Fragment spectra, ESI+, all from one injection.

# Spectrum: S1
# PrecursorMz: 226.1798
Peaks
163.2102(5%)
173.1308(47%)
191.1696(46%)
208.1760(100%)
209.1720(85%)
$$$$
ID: Composition C13H24NO2+; not identified further. A better scan would help confirm this. Some main peaks are unassigned, so the spectrum may be mixed. Observed at 9.8 min.

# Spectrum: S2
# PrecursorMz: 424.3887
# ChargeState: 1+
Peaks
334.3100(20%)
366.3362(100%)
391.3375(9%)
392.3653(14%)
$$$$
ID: Ranked ion formulas (unconfirmed): C25H50N3O2+, score 0.16. Observed at 10.0 min.

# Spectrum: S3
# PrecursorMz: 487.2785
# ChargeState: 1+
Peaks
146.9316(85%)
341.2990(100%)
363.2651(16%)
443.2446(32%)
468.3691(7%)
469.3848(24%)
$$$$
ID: Tentative composition C23H45NaO7P+. A better scan would help confirm this. Observed at 9.0 min.

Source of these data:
Species: Homo sapiens
Extract: modified Folch chloroform/methanol
Method: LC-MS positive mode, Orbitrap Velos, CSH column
Material: plasma
Data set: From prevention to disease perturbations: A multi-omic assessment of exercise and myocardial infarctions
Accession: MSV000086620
